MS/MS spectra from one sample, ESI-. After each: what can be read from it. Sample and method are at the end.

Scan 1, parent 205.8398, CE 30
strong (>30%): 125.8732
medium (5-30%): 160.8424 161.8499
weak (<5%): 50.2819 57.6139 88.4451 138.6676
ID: Likely inorganic or metal-containing ion. It comes off at 271 s.

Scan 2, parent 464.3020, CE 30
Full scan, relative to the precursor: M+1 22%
strong (>30%): 464.3018 [precursor]
medium (5-30%): 74.0248 [C2H4NO2-]
weak (<5%): 223.9201 387.6638 394.7708
ID: Ion C26H42NO6-, likely [M-H]- of C26H43NO6; structure open. Class: Steroids and steroid derivatives. It comes off at 271 s.
Possible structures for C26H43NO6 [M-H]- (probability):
- CC(CCC(=O)NCC(=O)O)C1CCC2C3CC(O)C4C(O)CCCC4(C)C3CC(O)C12C 24%
- CC(CCC(=O)NCC(=O)O)C1CCC2C3CC(O)C4CC(O)CCC4(C)C3CC(O)C12C 10%
- CC(CCC(=O)NCC(=O)O)C1CCC2C3C(O)CC4CC(O)CCC4(C)C3CC(C)C12O 8%
- glycohyocholic acid, CC(CCC(=O)NCC(=O)O)C1CCC2C3C(O)C(O)C4CC(O)CCC4(C)C3CCC12C 7%
- CC(CCC(=O)NCC(=O)O)C1CCC2C3(O)CCC4CC(O)CCC4(C)C3CC(O)C12C 5%
- something else 46%

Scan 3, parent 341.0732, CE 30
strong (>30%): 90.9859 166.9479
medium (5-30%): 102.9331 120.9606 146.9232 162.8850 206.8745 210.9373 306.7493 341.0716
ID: Likely inorganic or metal-containing ion. It comes off at 272 s.

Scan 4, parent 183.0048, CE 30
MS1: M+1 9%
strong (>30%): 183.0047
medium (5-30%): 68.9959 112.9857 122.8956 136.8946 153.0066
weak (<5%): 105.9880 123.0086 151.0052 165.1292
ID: The ion is C6H3N2O5-. It comes off at 272 s.

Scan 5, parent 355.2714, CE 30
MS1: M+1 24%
strong (>30%): 131.0826 [C5H11N2O2-] 173.1046 [C6H13N4O2- (loss of C12H22O)] 313.2500 [C17H33N2O3- (loss of CH2N2)] 355.2715 [precursor]
medium (5-30%): 156.0776 [C6H10N3O2- (loss of C12H25NO)] 269.2592 [C16H33N2O- (loss of C2H2N2O2)] 338.2441 [C18H32N3O3- (loss of NH3)]
weak (<5%): 174.8626 313.2043
ID: [M-H]- of C18H36N4O3; probably Arg-C12:0, CCCCCCCCCCCC(=O)NC(CCCNC(=N)N)C(=O)O or a near isomer. Class: Carboxylic acids and derivatives. It comes off at 272 s.
Possible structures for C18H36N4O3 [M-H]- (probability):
- Arg-C12:0, CCCCCCCCCCCC(=O)NC(CCCNC(=N)N)C(=O)O 79%
- something else 21%

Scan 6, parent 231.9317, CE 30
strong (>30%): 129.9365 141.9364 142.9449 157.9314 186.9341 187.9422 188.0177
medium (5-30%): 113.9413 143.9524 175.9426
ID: Likely inorganic or metal-containing ion. It comes off at 274 s.

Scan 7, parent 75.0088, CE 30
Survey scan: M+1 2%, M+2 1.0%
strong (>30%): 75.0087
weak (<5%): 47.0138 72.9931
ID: Ion formula probably C2H3O3-. May be an in-source fragment. It comes off at 275 s.

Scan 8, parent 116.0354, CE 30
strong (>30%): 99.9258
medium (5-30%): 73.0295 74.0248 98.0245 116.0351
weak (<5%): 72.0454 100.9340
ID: Ion C4H6NO3-, likely [M-H]- of C4H7NO3; structure open. The spectrum may be mixed. It comes off at 277 s.

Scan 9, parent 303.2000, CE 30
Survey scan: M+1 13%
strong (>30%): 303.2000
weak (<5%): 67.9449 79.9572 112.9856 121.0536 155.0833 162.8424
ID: The ion is C16H31O3S-. A better scan would help confirm this. It comes off at 278 s.

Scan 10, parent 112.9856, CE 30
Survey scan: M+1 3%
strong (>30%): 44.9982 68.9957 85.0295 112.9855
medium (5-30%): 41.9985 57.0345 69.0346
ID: The ion is C2F3O2-. It comes off at 278 s.

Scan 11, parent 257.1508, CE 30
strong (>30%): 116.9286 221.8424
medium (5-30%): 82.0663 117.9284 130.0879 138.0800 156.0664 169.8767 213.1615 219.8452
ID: Ion formula probably C12H21N2O4-. Some main peaks are unassigned, so the spectrum may be mixed. The spectrum may be mixed. It comes off at 281 s.

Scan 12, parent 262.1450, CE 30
strong (>30%): 91.0554 [C7H7- (loss of C8H13NO3)] 164.0718 [C9H10NO2- (loss of C6H10O)] 190.1237 [C12H16NO- (loss of C3H4O2)] 218.1189 [C13H16NO2- (loss of C2H4O)] 262.1448 [precursor]
medium (5-30%): 77.0397 [C6H5- (loss of C9H15NO3)] 114.0926 [C6H12NO- (loss of C9H8O2)] 126.0926 [C7H12NO- (loss of C8H8O2)] 147.0452 [C9H7O2- (loss of C6H13NO)] 173.8715
ID: [M-H]- of C15H21NO3; probably Phe-C6:0, CCCCCC(=O)NC(Cc1ccccc1)C(=O)O or a near isomer. Class: Carboxylic acids and derivatives. The spectrum may be mixed. It comes off at 283 s.
Possible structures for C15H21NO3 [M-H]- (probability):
- Phe-C6:0, CCCCCC(=O)NC(Cc1ccccc1)C(=O)O 48%
- 2-(4-methylpentanoylamino)-3-phenylpropanoic acid, CC(C)CCC(=O)NC(Cc1ccccc1)C(=O)O 5%
- something else 47%

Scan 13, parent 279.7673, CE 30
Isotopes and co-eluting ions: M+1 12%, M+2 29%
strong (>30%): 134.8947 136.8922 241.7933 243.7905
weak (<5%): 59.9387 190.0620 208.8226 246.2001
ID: Likely inorganic or metal-containing ion. It comes off at 284 s.

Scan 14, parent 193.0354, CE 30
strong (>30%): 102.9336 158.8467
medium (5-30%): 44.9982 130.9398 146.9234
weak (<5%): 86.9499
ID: Ion formula probably C6H9O7-. The call may need more than this one scan. Some main peaks are unassigned, so the spectrum may be mixed. The spectrum may be mixed. It comes off at 284 s.

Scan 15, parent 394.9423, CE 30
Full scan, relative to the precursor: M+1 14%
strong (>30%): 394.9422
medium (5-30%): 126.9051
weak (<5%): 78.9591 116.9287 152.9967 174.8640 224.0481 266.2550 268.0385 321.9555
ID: Likely inorganic or metal-containing ion. It comes off at 286 s.

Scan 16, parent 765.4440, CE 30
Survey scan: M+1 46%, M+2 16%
strong (>30%): 765.4426 [precursor]
weak (<5%): 85.0296 [C4H5O2-] 85.0509 89.0244 [C3H5O3-] 99.0085 [C4H3O3-] 113.0243 [C5H5O3-] 131.0351 [C5H7O4-] 149.0461 [C5H9O5-] 157.0141 [C6H5O5-] 615.3904 [C36H55O8- (loss of C5H10O5)]
ID: The ion is C41H65O13-. It comes off at 286 s.

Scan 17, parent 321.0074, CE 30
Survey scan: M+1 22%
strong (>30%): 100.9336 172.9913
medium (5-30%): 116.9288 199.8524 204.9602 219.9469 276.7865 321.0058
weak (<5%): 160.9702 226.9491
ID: Likely inorganic or metal-containing ion. It comes off at 287 s.

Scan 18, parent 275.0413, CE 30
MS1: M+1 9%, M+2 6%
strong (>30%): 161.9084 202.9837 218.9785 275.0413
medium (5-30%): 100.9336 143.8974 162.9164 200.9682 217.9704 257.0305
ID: Likely inorganic or metal-containing ion. It comes off at 288 s.

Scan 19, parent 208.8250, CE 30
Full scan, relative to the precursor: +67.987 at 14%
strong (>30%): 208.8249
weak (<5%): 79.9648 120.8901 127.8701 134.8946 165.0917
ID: Likely inorganic or metal-containing ion. It comes off at 288 s.

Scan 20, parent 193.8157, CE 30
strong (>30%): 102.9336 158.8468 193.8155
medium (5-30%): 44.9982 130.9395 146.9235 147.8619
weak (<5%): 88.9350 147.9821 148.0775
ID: Likely inorganic or metal-containing ion. The spectrum may be mixed. It comes off at 289 s.

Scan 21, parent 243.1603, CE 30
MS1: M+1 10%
strong (>30%): 225.1496 [C13H21O3- (loss of H2O)] 243.1601 [precursor]
medium (5-30%): 181.1599 [C12H21O- (loss of CH2O3)]
weak (<5%): 59.0138
ID: [M-H]- of C13H24O4; probably Brassylic acid, O=C(O)CCCCCCCCCCCC(=O)O or a near isomer. Class: Fatty Acyls. It comes off at 289 s.
Possible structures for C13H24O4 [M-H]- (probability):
- Brassylic acid, O=C(O)CCCCCCCCCCCC(=O)O 86%
- something else 14%

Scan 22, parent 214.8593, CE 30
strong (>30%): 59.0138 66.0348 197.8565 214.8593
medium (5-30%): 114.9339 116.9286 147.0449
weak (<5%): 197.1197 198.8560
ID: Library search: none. No formula scored well. The spectrum may be mixed. It comes off at 289 s.

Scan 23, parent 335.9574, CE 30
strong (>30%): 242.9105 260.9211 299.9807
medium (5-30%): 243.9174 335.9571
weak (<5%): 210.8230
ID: Likely inorganic or metal-containing ion. It comes off at 290 s.

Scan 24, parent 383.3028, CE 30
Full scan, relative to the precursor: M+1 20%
strong (>30%): 131.0827 [C5H11N2O2-] 173.1045 [C6H13N4O2-] 341.2805 [C19H37N2O3- (loss of CH2N2)] 383.3030 [precursor]
medium (5-30%): 297.2906 [C18H37N2O- (loss of C2H2N2O2)] 366.2766 [C20H36N3O3- (loss of NH3)]
weak (<5%): 116.9290 156.0783 [C6H10N3O2-] 199.8520 322.2892
ID: Tentatively C14:0 N-Acyl Arginine, CCCCCCCCCCCCCC(=O)NC(CCCN=C(N)N)C(=O)O or a related isomer (C20H40N4O3, [M-H]-). It comes off at 290 s.
Possible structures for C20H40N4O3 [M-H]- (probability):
- C14:0 N-Acyl Arginine, CCCCCCCCCCCCCC(=O)NC(CCCN=C(N)N)C(=O)O 17%
- 2-amino-5-[carbamimidoyl(tetradecanoyl)amino]pentanoic acid, CCCCCCCCCCCCCC(=O)N(CCCC(N)C(=O)O)C(=N)N 4%
- something else 79%

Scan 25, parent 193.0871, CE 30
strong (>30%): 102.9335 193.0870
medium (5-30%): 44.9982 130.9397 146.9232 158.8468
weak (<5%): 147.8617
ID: Likely inorganic or metal-containing ion. The spectrum may be mixed. It comes off at 291 s.

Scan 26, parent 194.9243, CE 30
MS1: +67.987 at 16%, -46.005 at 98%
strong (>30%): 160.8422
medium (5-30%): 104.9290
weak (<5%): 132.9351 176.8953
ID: Likely inorganic or metal-containing ion. It comes off at 292 s.

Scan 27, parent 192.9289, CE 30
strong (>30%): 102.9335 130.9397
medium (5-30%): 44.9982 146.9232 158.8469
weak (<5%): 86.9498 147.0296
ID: Likely inorganic or metal-containing ion. The spectrum may be mixed. It comes off at 292 s.

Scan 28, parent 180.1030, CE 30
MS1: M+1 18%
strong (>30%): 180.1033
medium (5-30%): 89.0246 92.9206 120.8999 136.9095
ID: Ion formula probably C10H14NO2-. A better scan would help confirm this. It comes off at 293 s.

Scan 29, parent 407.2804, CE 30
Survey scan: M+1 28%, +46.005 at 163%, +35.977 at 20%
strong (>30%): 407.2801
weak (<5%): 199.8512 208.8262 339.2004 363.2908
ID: Ion C24H39O5-, likely [M-H]- of C24H40O5; structure open. It comes off at 295 s.

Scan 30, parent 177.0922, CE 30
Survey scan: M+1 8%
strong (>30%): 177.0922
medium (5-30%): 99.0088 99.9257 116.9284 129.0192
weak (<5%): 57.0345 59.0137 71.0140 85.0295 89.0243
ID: Ion C11H13O2-, likely [M-H]- of C11H14O2; structure open. It comes off at 297 s.

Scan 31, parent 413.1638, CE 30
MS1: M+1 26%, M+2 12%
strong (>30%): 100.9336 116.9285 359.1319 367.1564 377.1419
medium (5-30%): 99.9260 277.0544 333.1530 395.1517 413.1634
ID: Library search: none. No formula scored well. Precursor loses 2 H2O to 377.1419, 3 H2O to 359.1319. It comes off at 297 s.

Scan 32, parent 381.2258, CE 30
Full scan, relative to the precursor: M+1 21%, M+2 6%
strong (>30%): 313.2384 [C18H33O4- (loss of CHNaO2)]
medium (5-30%): 335.2199 [C18H32NaO4- (loss of CH2O2)]
weak (<5%): 317.2108 333.2046
ID: Ion formula probably C19H34NaO6-. This ion alone may not settle the call. It comes off at 297 s.

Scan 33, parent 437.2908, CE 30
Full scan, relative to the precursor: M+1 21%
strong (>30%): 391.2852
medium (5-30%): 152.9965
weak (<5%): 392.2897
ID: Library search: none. Tentative formulas, best first: C25H41O6-, score 0.83. Precursor loses CH2O2 to 391.2852. It comes off at 298 s.

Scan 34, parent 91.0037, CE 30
strong (>30%): 44.9982 [CHO2- (loss of CH2O2)]
weak (<5%): 65.2766
ID: The ion is C2H3O4-. A better scan would help confirm this. It comes off at 298 s.

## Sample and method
Species: Lacticaseibacillus casei
Mass spectrometer: Thermo Orbitrap Exploris 120
Sample metadata: genotype: wild type; time: 2 hours; method: negative ion mode, reversed phase; dose: 1.5 mM; material: bacterial cells; medium: MRS; treatment: hydrogen peroxide oxidative stress
Title: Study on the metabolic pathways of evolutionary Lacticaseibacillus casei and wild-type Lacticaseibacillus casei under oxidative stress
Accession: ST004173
